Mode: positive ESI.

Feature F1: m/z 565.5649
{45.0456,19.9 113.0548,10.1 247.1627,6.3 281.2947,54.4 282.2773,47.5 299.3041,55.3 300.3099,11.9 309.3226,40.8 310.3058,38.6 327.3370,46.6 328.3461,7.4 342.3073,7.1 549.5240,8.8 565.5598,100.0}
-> C36H73N2O2+; most likely C36H72N2O2 as [M+H]+. No structure assigned. A better scan would help confirm this. (p = 0.92).
Peak assignments: m/z 281.2947 C18H37N2+ | m/z 282.2773 C18H36NO+ | m/z 299.3041 C18H39N2O+ | m/z 327.3370 C20H43N2O+ | m/z 565.5598 precursor
Candidates for C36H72N2O2 [M+H]+, with the chance of each: N-[2-(hexadecanoylamino)ethyl]octadecanamide, CCCCCCCCCCCCCCCCCC(=O)NCCNC(=O)CCCCCCCCCCCCCCC (0.43) | other (0.57)

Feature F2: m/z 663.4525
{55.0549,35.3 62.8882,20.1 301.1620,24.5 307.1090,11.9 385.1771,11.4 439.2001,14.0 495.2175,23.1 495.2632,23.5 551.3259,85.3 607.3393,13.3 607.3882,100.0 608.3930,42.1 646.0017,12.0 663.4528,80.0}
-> Tentatively Tris(2,4-di-tert-butylphenyl)phosphate, CC(C)(C)c1ccc(OP(=O)(Oc2ccc(C(C)(C)C)cc2C(C)(C)C)Oc2ccc(C(C)(C)C)cc2C(C)(C)C)c(C(C)(C)C)c1 or a related isomer (C42H63O4P, [M+H]+). Class: Organic phosphoric acids and derivatives. (p = 0.58).
Peak assignments: m/z 55.0549 C4H7+ | m/z 439.2001 C26H32O4P+ | m/z 495.2632 C30H40O4P+ (loss of C12H24) | m/z 551.3259 C34H48O4P+ (loss of C8H16) | m/z 607.3882 C38H56O4P+ (loss of C4H8) | m/z 663.4528 precursor
Candidates for C42H63O4P [M+H]+, with the chance of each: Tris(2,4-di-tert-butylphenyl)phosphate, CC(C)(C)c1ccc(OP(=O)(Oc2ccc(C(C)(C)C)cc2C(C)(C)C)Oc2ccc(C(C)(C)C)cc2C(C)(C)C)c(C(C)(C)C)c1 (0.43) | tris(2,6-ditert-butylphenyl) phosphate, CC(C)(C)c1cccc(C(C)(C)C)c1OP(=O)(Oc1c(C(C)(C)C)cccc1C(C)(C)C)Oc1c(C(C)(C)C)cccc1C(C)(C)C (0.06) | tris(2,5-ditert-butylphenyl) phosphate, CC(C)(C)c1ccc(C(C)(C)C)c(OP(=O)(Oc2cc(C(C)(C)C)ccc2C(C)(C)C)Oc2cc(C(C)(C)C)ccc2C(C)(C)C)c1 (0.03) | other (0.48)

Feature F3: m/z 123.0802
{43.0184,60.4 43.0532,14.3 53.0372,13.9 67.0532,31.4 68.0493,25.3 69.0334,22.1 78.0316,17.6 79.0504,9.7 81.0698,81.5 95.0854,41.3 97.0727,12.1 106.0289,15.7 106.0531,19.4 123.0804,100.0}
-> C8H11O+; most likely C8H10O as [M+H]+. No structure assigned. (p = 0.77).
Peak assignments: m/z 43.0184 C2H3O+ (loss of C6H8) | m/z 43.0532 C3H7+ (loss of C5H4O) | m/z 53.0372 C4H5+ (loss of C4H6O) | m/z 67.0532 C5H7+ (loss of C3H4O) | m/z 69.0334 C4H5O+ (loss of C4H6) | m/z 81.0698 C6H9+ (loss of C2H2O) | m/z 95.0854 C7H11+ (loss of CO) | m/z 123.0804 precursor
Candidates for C8H10O [M+H]+, with the chance of each: 4-methylidene-2-oxatricyclo[3.2.1.01,3]octane, C=C1C2CCC3(C2)OC13 (0.13) | 1-methylbicyclo[3.2.0]hept-2-en-6-one, CC12C=CCC1C(=O)C2 (0.13) | 4-methylbicyclo[3.2.0]hept-3-en-6-one, CC1=CCC2CC(=O)C12 (0.10) | 4-methylidenebicyclo[3.2.0]heptan-6-one, C=C1CCC2CC(=O)C12 (0.07) | other (0.57)

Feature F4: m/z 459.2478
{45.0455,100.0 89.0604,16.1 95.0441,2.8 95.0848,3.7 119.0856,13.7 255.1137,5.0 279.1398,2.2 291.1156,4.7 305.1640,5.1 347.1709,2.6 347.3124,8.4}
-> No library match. Ranked ion formulas (unconfirmed): C25H35N2O6+ (80% of fragment height). Small ions: 119.0856 C9H11+, 89.0604 C4H9O2+.

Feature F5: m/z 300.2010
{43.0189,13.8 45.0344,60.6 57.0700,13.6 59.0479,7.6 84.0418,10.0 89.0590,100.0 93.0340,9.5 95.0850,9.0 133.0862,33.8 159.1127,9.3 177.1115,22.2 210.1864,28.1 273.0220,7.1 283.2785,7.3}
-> [M+NH4]+ of C12H26O7, probably Hexaethylene glycol, OCCOCCOCCOCCOCCOCCO. (p = 0.86).
Peak assignments: m/z 43.0189 C2H3O+ | m/z 45.0344 C2H5O+ | m/z 57.0700 C4H9+ | m/z 59.0479 C3H7O+ | m/z 89.0590 C4H9O2+ from *CCOCCO | m/z 93.0340 C6H5O+ | m/z 95.0850 C7H11+ | m/z 133.0862 C6H13O3+ from *CCOCCOCCO
Candidates for C12H26O7 [M+NH4]+, with the chance of each: Hexaethylene glycol, OCCOCCOCCOCCOCCOCCO (0.86) | other (0.14)

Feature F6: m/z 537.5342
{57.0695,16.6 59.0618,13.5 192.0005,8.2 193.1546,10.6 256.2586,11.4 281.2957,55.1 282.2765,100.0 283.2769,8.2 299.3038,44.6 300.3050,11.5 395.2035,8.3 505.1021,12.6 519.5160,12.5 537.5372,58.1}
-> Ion formula probably C34H69N2O2+. Class: Fatty Acyls. (p = 0.59).
Peak assignments: m/z 57.0695 C4H9+ | m/z 59.0618 C2H7N2+ | m/z 281.2957 C18H37N2+ | m/z 282.2765 C18H36NO+ | m/z 299.3038 C18H39N2O+ | m/z 537.5372 precursor
Candidates for C34H68N2O2 [M+H]+, with the chance of each: N-[2-(hexadecanoylamino)ethyl]hexadecanamide, CCCCCCCCCCCCCCCC(=O)NCCNC(=O)CCCCCCCCCCCCCCC (0.38) | 2-hexyl-N-[2-(2-hexyldecanoylamino)ethyl]decanamide, CCCCCCCCC(CCCCCC)C(=O)NCCNC(=O)C(CCCCCC)CCCCCCCC (0.05) | other (0.57)

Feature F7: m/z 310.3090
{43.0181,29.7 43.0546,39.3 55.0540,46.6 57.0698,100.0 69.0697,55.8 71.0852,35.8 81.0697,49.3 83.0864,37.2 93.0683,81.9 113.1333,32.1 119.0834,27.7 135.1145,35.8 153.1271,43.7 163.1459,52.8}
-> Ion formula probably C20H40NO+. (p = 0.59).
Peak assignments: m/z 43.0181 C2H3O+ | m/z 43.0546 C3H7+ | m/z 55.0540 C4H7+ | m/z 57.0698 C4H9+ | m/z 69.0697 C5H9+ | m/z 71.0852 C5H11+ | m/z 81.0697 C6H9+ | m/z 83.0864 C6H11+ | m/z 93.0683 C7H9+ | m/z 113.1333 C8H17+ (loss of C12H23NO) | m/z 153.1271 C10H17O+ (loss of C10H23N)

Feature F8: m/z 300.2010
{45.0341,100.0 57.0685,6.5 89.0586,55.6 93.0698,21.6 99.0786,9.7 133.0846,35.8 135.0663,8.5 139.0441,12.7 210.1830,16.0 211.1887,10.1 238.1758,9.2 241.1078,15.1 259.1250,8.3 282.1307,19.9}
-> [M+NH4]+ of C12H26O7, probably Hexaethylene glycol, OCCOCCOCCOCCOCCOCCO. (p = 0.83).
Peak assignments: m/z 45.0341 C2H5O+ | m/z 57.0685 C4H9+ | m/z 89.0586 C4H9O2+ from *CCOCCO | m/z 93.0698 C7H9+ | m/z 133.0846 C6H13O3+ from *CCOCCOCCO | m/z 135.0663 C5H11O4+ (loss of C7H19NO3)
Candidates for C12H26O7 [M+NH4]+, with the chance of each: Hexaethylene glycol, OCCOCCOCCOCCOCCOCCO (0.83) | other (0.17)

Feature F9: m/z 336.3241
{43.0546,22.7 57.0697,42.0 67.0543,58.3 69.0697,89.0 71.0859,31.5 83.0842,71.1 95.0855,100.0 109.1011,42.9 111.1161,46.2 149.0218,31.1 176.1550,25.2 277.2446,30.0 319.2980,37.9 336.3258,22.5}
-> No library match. Ranked ion formulas (unconfirmed): C22H42NO+ (79% of fragment height). If right, neutral C22H41NO, [M+H]+. Under C22H42NO+: fragment formulas: 319.2980 C22H39O+, 111.1161 C8H15+, 109.1011 C8H13+, 95.0855 C7H11+, 83.0842 C6H11+, 71.0859 C5H11+, 69.0697 C5H9+, 67.0543 C5H7+, 57.0697 C4H9+, 43.0546 C3H7+. Mass differences fit NH3 to 319.2980.

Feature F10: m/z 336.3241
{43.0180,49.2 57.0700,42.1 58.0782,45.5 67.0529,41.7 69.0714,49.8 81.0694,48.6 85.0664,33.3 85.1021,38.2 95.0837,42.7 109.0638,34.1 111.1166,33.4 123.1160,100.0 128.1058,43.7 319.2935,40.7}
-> Ion formula probably C22H42NO+. (p = 0.64).
Peak assignments: m/z 43.0180 C2H3O+ | m/z 57.0700 C4H9+ | m/z 67.0529 C5H7+ | m/z 69.0714 C5H9+ | m/z 81.0694 C6H9+ | m/z 85.1021 C6H13+ | m/z 109.0638 C7H9O+ | m/z 111.1166 C8H15+ | m/z 123.1160 C9H15+ | m/z 128.1058 C7H14NO+

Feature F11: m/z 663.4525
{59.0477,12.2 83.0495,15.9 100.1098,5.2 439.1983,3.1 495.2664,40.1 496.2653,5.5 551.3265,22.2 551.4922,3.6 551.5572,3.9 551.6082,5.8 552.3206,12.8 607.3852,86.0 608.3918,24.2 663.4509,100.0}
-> C42H64O4P+; most likely C42H63O4P as [M+H]+. No structure assigned. A better scan would help confirm this. (p = 0.79).
Peak assignments: m/z 59.0477 C3H7O+ | m/z 83.0495 C5H7O+ | m/z 495.2664 C30H40O4P+ (loss of C12H24) | m/z 551.3265 C34H48O4P+ (loss of C8H16) | m/z 607.3852 C38H56O4P+ (loss of C4H8) | m/z 663.4509 precursor
Candidates for C42H63O4P [M+H]+, with the chance of each: Tris(2,4-di-tert-butylphenyl)phosphate, CC(C)(C)c1ccc(OP(=O)(Oc2ccc(C(C)(C)C)cc2C(C)(C)C)Oc2ccc(C(C)(C)C)cc2C(C)(C)C)c(C(C)(C)C)c1 (0.17) | other (0.83)

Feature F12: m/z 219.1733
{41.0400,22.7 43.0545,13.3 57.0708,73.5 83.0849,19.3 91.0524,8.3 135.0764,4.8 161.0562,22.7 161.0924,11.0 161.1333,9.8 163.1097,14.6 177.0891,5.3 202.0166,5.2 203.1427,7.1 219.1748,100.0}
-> Ion formula probably C15H23O+. (p = 0.83).
Peak assignments: m/z 41.0400 C3H5+ (loss of C12H18O) | m/z 43.0545 C3H7+ (loss of C12H16O) | m/z 57.0708 C4H9+ (loss of C11H14O) | m/z 83.0849 C6H11+ (loss of C9H12O) | m/z 161.1333 C12H17+ (loss of C3H6O) | m/z 203.1427 C14H19O+ (loss of CH4) | m/z 219.1748 precursor

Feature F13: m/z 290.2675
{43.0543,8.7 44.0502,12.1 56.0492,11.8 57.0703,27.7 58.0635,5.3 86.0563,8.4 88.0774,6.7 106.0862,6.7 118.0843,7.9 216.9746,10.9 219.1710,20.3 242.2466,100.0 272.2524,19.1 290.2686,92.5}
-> Tentatively N,N-bis(2-hydroxyethyl)dodecan-1-amine oxide, CCCCCCCCCCCC[N+]([O-])(CCO)CCO or a related isomer (C16H35NO3, [M+H]+). (p = 0.56).
Peak assignments: m/z 43.0543 C3H7+ | m/z 44.0502 C2H6N+ | m/z 56.0492 C3H6N+ | m/z 57.0703 C4H9+ | m/z 58.0635 C3H8N+ | m/z 106.0862 C4H12NO2+ (loss of C12H24O) | m/z 242.2466 C15H32NO+ (loss of CH4O2) | m/z 290.2686 precursor
Candidates for C16H35NO3 [M+H]+, with the chance of each: N,N-bis(2-hydroxyethyl)dodecan-1-amine oxide, CCCCCCCCCCCC[N+]([O-])(CCO)CCO (0.56) | other (0.44)

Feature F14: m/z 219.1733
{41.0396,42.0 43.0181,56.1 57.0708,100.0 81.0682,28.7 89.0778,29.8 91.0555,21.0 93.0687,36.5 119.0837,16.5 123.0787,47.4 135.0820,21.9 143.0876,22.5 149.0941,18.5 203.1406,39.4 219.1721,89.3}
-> Ion formula probably C15H23O+. (p = 0.86).
Peak assignments: m/z 41.0396 C3H5+ (loss of C12H18O) | m/z 43.0181 C2H3O+ (loss of C13H20) | m/z 57.0708 C4H9+ (loss of C11H14O) | m/z 81.0682 C6H9+ (loss of C9H14O) | m/z 91.0555 C7H7+ (loss of C8H16O) | m/z 93.0687 C7H9+ (loss of C8H14O) | m/z 123.0787 C8H11O+ (loss of C7H12) | m/z 219.1721 precursor

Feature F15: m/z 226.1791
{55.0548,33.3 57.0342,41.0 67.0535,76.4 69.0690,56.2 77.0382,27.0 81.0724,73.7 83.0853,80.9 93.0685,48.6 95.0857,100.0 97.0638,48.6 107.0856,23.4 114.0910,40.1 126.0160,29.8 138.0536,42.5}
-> C13H24NO2+; most likely C13H23NO2 as [M+H]+. No structure assigned. (p = 0.84).
Peak assignments: m/z 55.0548 C4H7+ (loss of C9H17NO2) | m/z 57.0342 C3H5O+ (loss of C10H19NO) | m/z 67.0535 C5H7+ (loss of C8H17NO2) | m/z 69.0690 C5H9+ (loss of C8H15NO2) | m/z 77.0382 C6H5+ (loss of C7H19NO2) | m/z 83.0853 C6H11+ (loss of C7H13NO2) | m/z 93.0685 C7H9+ (loss of C6H15NO2) | m/z 95.0857 C7H11+ (loss of C6H13NO2) | m/z 97.0638 C6H9O+ (loss of C7H15NO) | m/z 107.0856 C8H11+ (loss of C5H13NO2) | m/z 114.0910 C6H12NO+ (loss of C7H12O)

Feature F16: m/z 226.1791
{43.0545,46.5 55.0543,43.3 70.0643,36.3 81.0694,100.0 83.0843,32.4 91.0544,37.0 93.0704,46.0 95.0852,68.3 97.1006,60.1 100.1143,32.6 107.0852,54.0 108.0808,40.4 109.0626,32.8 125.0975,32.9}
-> Ion formula probably C13H24NO2+. (p = 0.58).
Peak assignments: m/z 43.0545 C3H7+ (loss of C10H17NO2) | m/z 55.0543 C4H7+ (loss of C9H17NO2) | m/z 70.0643 C4H8N+ (loss of C9H16O2) | m/z 81.0694 C6H9+ (loss of C7H15NO2) | m/z 83.0843 C6H11+ (loss of C7H13NO2) | m/z 91.0544 C7H7+ (loss of C6H17NO2) | m/z 93.0704 C7H9+ (loss of C6H15NO2) | m/z 95.0852 C7H11+ (loss of C6H13NO2) | m/z 97.1006 C7H13+ (loss of C6H11NO2) | m/z 107.0852 C8H11+ (loss of C5H13NO2) | m/z 108.0808 C7H10N+ (loss of C6H14O2) | m/z 125.0975 C8H13O+ (loss of C5H11NO)

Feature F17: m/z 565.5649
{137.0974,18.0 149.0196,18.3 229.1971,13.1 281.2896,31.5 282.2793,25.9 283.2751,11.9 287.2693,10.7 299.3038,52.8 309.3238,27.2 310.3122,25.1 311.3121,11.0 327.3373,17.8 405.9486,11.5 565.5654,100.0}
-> Ion formula probably C36H73N2O2+. (p = 0.58).
Peak assignments: m/z 137.0974 C9H13O+ | m/z 229.1971 C17H25+ | m/z 282.2793 C18H36NO+ | m/z 283.2751 C17H35N2O+ | m/z 287.2693 C16H35N2O2+ | m/z 299.3038 C18H39N2O+ | m/z 309.3238 C20H41N2+ | m/z 310.3122 C20H40NO+ | m/z 327.3373 C20H43N2O+ | m/z 565.5654 precursor
Candidates for C36H72N2O2 [M+H]+, with the chance of each: N-[2-(hexadecanoylamino)ethyl]octadecanamide, CCCCCCCCCCCCCCCCCC(=O)NCCNC(=O)CCCCCCCCCCCCCCC (0.38) | other (0.62)

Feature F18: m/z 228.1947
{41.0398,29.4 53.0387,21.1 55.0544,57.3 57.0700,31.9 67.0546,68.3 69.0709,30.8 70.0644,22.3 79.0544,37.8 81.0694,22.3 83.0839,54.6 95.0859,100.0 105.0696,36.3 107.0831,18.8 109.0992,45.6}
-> C13H26NO2+; most likely C13H25NO2 as [M+H]+. No structure assigned. (p = 0.78).
Peak assignments: m/z 41.0398 C3H5+ (loss of C10H21NO2) | m/z 53.0387 C4H5+ (loss of C9H21NO2) | m/z 55.0544 C4H7+ (loss of C9H19NO2) | m/z 57.0700 C4H9+ (loss of C9H17NO2) | m/z 67.0546 C5H7+ (loss of C8H19NO2) | m/z 69.0709 C5H9+ (loss of C8H17NO2) | m/z 70.0644 C4H8N+ (loss of C9H18O2) | m/z 79.0544 C6H7+ (loss of C7H19NO2) | m/z 81.0694 C6H9+ (loss of C7H17NO2) | m/z 83.0839 C6H11+ (loss of C7H15NO2) | m/z 95.0859 C7H11+ (loss of C6H15NO2) | m/z 105.0696 C8H9+ (loss of C5H17NO2)

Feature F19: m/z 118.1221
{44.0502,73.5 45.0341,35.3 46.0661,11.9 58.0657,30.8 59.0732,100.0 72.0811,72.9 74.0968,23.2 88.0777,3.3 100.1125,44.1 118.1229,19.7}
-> [M+H]+ of C6H15NO, probably N,N-Diethylethanolamine, CCN(CC)CCO. Class: Organonitrogen compounds. (p = 0.80).
Peak assignments: m/z 44.0502 C2H6N+ (loss of C4H10O) | m/z 45.0341 C2H5O+ (loss of C4H11N) | m/z 46.0661 C2H8N+ (loss of C4H8O) | m/z 58.0657 C3H8N+ (loss of C3H8O) | m/z 72.0811 C4H10N+ (loss of C2H6O) | m/z 74.0968 C4H12N+ (loss of C2H4O) | m/z 100.1125 C6H14N+ (loss of H2O) | m/z 118.1229 precursor
Candidates for C6H15NO [M+H]+, with the chance of each: N,N-Diethylethanolamine, CCN(CC)CCO (0.80) | other (0.20)

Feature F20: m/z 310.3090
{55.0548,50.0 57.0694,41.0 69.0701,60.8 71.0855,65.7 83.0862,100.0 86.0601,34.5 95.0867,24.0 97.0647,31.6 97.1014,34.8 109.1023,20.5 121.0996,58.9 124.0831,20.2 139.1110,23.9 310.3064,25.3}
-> A weak lead: FA 20:1 amide, C20H39NO, [M+H]+. (p = 0.60).
Peak assignments: m/z 55.0548 C4H7+ | m/z 57.0694 C4H9+ | m/z 69.0701 C5H9+ | m/z 71.0855 C5H11+ | m/z 83.0862 C6H11+ | m/z 86.0601 C4H8NO+ | m/z 95.0867 C7H11+ | m/z 97.0647 C6H9O+ | m/z 97.1014 C7H13+ | m/z 109.1023 C8H13+ | m/z 121.0996 C9H13+ (loss of C11H27NO) | m/z 139.1110 C9H15O+ (loss of C11H25N) | m/z 310.3064 precursor

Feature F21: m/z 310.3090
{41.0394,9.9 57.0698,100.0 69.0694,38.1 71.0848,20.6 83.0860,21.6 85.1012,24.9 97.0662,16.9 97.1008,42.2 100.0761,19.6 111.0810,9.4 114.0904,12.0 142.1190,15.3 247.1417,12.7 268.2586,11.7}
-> A weak lead: FA 20:1 amide, C20H39NO, [M+H]+. (p = 0.60).
Peak assignments: m/z 41.0394 C3H5+ | m/z 57.0698 C4H9+ | m/z 69.0694 C5H9+ | m/z 71.0848 C5H11+ | m/z 83.0860 C6H11+ | m/z 85.1012 C6H13+ | m/z 97.0662 C6H9O+ | m/z 97.1008 C7H13+ | m/z 100.0761 C5H10NO+ | m/z 111.0810 C7H11O+ (loss of C13H29N) | m/z 114.0904 C6H12NO+ (loss of C14H28)

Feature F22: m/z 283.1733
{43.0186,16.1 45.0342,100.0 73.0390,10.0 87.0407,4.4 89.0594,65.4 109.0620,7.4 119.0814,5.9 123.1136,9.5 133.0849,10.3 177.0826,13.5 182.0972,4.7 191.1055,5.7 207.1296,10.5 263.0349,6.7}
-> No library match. Ranked ion formulas (unconfirmed): C12H27O7+ (41% of fragment height). Small ions: 89.0594 C4H9O2+, 73.0390 C2H5N2O+, 45.0342 C2H5O+, 43.0186 C2H3O+.

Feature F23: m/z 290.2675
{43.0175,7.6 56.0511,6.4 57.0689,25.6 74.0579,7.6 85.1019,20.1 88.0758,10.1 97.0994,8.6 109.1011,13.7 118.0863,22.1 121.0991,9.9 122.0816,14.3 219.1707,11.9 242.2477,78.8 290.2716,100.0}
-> C16H36NO3+; most likely C16H35NO3 as [M+H]+. No structure assigned. (p = 0.73).
Peak assignments: m/z 43.0175 C2H3O+ | m/z 56.0511 C3H6N+ | m/z 57.0689 C4H9+ | m/z 85.1019 C6H13+ | m/z 88.0758 C4H10NO+ | m/z 109.1011 C8H13+ (loss of C8H23NO3) | m/z 118.0863 C5H12NO2+ (loss of C11H24O) | m/z 122.0816 C4H12NO3+ (loss of C12H24) | m/z 242.2477 C15H32NO+ (loss of CH4O2) | m/z 290.2716 precursor

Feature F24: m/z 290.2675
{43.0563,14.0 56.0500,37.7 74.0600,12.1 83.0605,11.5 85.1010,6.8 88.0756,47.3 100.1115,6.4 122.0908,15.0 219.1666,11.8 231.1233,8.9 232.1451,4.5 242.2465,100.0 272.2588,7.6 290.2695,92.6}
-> Tentatively N,N-bis(2-hydroxyethyl)dodecan-1-amine oxide, CCCCCCCCCCCC[N+]([O-])(CCO)CCO or a related isomer (C16H35NO3, [M+H]+). Class: Organonitrogen compounds. (p = 0.58).
Peak assignments: m/z 56.0500 C3H6N+ | m/z 74.0600 C3H8NO+ | m/z 85.1010 C6H13+ | m/z 88.0756 C4H10NO+ | m/z 100.1115 C6H14N+ (loss of C10H22O3) | m/z 242.2465 C15H32NO+ (loss of CH4O2) | m/z 272.2588 C16H34NO2+ (loss of H2O) | m/z 290.2695 precursor
Candidates for C16H35NO3 [M+H]+, with the chance of each: N,N-bis(2-hydroxyethyl)dodecan-1-amine oxide, CCCCCCCCCCCC[N+]([O-])(CCO)CCO (0.58) | other (0.42)

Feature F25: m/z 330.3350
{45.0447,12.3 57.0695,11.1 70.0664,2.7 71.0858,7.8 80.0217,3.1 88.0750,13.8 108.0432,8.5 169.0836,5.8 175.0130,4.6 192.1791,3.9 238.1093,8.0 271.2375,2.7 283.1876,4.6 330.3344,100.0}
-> Composition C20H44NO2+; not identified further.

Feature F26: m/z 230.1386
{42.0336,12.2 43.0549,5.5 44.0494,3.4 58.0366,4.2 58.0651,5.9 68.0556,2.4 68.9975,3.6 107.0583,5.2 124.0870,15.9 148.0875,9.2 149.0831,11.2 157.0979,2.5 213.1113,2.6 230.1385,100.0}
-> Ion formula probably C12H16N5+. (p = 0.67).
Peak assignments: m/z 42.0336 C2H4N+ (loss of C10H12N4) | m/z 43.0549 C3H7+ (loss of C9H9N5) | m/z 44.0494 C2H6N+ (loss of C10H10N4) | m/z 58.0651 C3H8N+ (loss of C9H8N4) | m/z 124.0870 C6H10N3+ (loss of C6H6N2) | m/z 148.0875 C8H10N3+ (loss of C4H6N2) | m/z 149.0831 C7H9N4+ (loss of C5H7N) | m/z 213.1113 C12H13N4+ (loss of NH3) | m/z 230.1385 precursor

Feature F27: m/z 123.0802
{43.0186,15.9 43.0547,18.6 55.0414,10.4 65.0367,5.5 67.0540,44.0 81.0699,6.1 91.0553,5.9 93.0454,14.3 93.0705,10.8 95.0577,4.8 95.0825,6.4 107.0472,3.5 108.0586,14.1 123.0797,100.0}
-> C8H11O+; most likely C8H10O as [M+H]+. No structure assigned. (p = 0.87).
Peak assignments: m/z 43.0186 C2H3O+ (loss of C6H8) | m/z 43.0547 C3H7+ (loss of C5H4O) | m/z 67.0540 C5H7+ (loss of C3H4O) | m/z 81.0699 C6H9+ (loss of C2H2O) | m/z 91.0553 C7H7+ (loss of CH4O) | m/z 93.0705 C7H9+ (loss of CH2O) | m/z 123.0797 precursor

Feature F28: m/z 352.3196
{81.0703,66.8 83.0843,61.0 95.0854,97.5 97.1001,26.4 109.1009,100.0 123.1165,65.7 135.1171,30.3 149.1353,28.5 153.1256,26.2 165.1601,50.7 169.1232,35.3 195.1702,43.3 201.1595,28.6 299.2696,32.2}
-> Ion formula probably C22H42NO2+. (p = 0.86).
Peak assignments: m/z 81.0703 C6H9+ | m/z 83.0843 C6H11+ | m/z 95.0854 C7H11+ | m/z 97.1001 C7H13+ | m/z 109.1009 C8H13+ | m/z 123.1165 C9H15+ | m/z 135.1171 C10H15+ | m/z 153.1256 C10H17O+ (loss of C12H25NO) | m/z 169.1232 C10H17O2+ (loss of C12H25N)

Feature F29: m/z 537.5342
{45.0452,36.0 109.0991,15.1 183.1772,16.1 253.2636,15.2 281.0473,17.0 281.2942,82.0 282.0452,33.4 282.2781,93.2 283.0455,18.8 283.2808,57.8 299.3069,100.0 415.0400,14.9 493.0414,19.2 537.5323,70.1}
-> Ion formula probably C34H69N2O2+. Class: Fatty Acyls. (p = 0.70).
Peak assignments: m/z 253.2636 C16H33N2+ | m/z 281.2942 C18H37N2+ | m/z 282.2781 C18H36NO+ | m/z 299.3069 C18H39N2O+ | m/z 537.5323 precursor
Candidates for C34H68N2O2 [M+H]+, with the chance of each: N-[2-(hexadecanoylamino)ethyl]hexadecanamide, CCCCCCCCCCCCCCCC(=O)NCCNC(=O)CCCCCCCCCCCCCCC (0.31) | 2-hexyl-N-[2-(2-hexyldecanoylamino)ethyl]decanamide, CCCCCCCCC(CCCCCC)C(=O)NCCNC(=O)C(CCCCCC)CCCCCCCC (0.05) | other (0.64)

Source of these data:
Organism or sample type: Homo sapiens
Instrument: 6545 Q-TOF LC/MS
Project: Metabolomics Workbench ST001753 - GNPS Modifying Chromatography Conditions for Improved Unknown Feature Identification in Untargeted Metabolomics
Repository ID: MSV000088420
